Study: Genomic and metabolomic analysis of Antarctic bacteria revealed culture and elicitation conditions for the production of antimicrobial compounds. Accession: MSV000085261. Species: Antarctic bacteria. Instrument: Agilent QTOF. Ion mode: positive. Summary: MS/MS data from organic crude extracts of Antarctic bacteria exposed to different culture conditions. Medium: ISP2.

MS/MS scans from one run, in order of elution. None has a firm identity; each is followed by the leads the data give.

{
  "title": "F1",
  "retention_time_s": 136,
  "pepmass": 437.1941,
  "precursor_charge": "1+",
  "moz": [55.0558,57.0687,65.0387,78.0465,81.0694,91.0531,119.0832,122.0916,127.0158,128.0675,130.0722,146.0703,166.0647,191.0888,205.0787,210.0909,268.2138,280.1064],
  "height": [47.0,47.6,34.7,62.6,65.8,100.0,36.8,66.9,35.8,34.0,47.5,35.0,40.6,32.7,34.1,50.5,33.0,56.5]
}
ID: By mass alone: 65.0387 C5H5+, 57.0687 C4H9+. Formula: undetermined. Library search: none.

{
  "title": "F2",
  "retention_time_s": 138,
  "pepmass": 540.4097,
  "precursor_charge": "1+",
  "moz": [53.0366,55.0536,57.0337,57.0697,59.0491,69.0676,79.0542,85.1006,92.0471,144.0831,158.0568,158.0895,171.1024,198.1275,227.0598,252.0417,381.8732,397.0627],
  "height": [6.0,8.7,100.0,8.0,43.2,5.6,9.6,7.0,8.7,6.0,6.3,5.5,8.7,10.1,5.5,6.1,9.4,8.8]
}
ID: By mass alone: 85.1006 C6H13+, 79.0542 C6H7+, 59.0491 C3H7O+, 57.0697 C4H9+, 57.0337 C3H5O+, 55.0536 C4H7+. Formula: undetermined. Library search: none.

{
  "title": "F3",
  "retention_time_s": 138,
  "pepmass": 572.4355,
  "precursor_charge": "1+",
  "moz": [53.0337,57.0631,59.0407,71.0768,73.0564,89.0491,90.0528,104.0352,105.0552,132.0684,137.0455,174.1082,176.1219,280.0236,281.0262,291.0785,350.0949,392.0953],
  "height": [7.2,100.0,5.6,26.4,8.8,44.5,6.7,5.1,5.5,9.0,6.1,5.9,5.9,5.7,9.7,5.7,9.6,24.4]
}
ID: The ion is C28H62NO10+. This scan alone may not settle the call. Some main peaks are unassigned, so the spectrum may be mixed.

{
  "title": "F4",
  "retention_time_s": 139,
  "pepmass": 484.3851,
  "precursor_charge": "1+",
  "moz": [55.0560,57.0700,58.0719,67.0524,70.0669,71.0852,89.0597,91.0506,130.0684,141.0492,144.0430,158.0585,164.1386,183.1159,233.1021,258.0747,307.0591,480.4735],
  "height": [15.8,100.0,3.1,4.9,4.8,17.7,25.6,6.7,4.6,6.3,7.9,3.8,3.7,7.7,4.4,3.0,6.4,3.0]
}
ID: Likely formula C24H50O8 ([M+NH4]+, ion C24H54NO8+). Class: Organooxygen compounds. (p = 0.87).
Possible structures for C24H50O8 [M+NH4]+ (probability): 0.50 CCCCCCCCCCOCCOCCOCCOCCOCCOCCOCCO; 0.05 CC(C)CCCCCCCOCCOCCOCCOCCOCCOCCOCCO; 0.04 CCCCCCCCOCCOCCOCCOCCOCCOCCOCCOCC; 0.41 not listed
Peak formulas, by exact mass: 233.1021 = C10H17O6+; 183.1159 = C14H15+; 89.0597 = C4H9O2+; 71.0852 = C5H11+; 67.0524 = C5H7+; 57.0700 = C4H9+

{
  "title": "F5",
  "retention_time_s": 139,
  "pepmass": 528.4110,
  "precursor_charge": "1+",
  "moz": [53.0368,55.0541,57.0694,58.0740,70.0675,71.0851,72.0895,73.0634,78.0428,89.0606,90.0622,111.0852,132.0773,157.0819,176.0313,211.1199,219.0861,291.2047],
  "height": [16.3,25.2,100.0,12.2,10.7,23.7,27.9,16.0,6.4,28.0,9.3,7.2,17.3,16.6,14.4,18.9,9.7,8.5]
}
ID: Tentatively CCCCCCCCCCOCCOCCOCCOCCOCCOCCOCCOCCO or a related isomer (C26H54O9, [M+NH4]+). Class: Organooxygen compounds. This scan alone may not settle the call. (p = 0.58).
Possible structures for C26H54O9 [M+NH4]+ (probability): 0.58 CCCCCCCCCCOCCOCCOCCOCCOCCOCCOCCOCCO; 0.42 not listed
Peak formulas, by exact mass: 219.0861 = C9H15O6+; 89.0606 = C4H9O2+; 73.0634 = C4H9O+; 71.0851 = C5H11+; 57.0694 = C4H9+; 55.0541 = C4H7+; 53.0368 = C4H5+

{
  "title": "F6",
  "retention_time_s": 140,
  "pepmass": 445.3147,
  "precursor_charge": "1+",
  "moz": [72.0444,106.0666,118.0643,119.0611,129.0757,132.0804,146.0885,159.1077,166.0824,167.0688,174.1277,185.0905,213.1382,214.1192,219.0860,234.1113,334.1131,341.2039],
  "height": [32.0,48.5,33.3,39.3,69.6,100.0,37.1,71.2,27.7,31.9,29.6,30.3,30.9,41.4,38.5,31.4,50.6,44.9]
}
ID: Tentative composition C22H46NaO7+. Another ion of the same compound would help confirm this. Some main peaks are unassigned, so the spectrum may be mixed.

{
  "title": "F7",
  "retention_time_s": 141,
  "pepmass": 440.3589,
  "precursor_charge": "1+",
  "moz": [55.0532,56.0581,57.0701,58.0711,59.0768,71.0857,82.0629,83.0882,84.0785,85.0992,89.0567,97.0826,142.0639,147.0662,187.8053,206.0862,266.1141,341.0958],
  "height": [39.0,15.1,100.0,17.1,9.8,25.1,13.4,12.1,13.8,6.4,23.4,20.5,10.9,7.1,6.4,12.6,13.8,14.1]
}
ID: Tentative composition C22H50NO7+. This scan alone may not settle the call.

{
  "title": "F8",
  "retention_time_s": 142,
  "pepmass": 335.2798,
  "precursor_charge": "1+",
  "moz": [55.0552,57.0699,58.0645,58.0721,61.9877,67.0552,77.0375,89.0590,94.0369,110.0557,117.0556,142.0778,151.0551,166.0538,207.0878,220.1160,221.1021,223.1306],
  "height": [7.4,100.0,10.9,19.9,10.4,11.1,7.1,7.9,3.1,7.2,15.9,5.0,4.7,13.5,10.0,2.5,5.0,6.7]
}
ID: Tentative composition C18H39O5+. (p = 0.53).
Peak formulas, by exact mass: 117.0556 = C5H9O3+; 77.0375 = C6H5+; 67.0552 = C5H7+; 57.0699 = C4H9+; 55.0552 = C4H7+
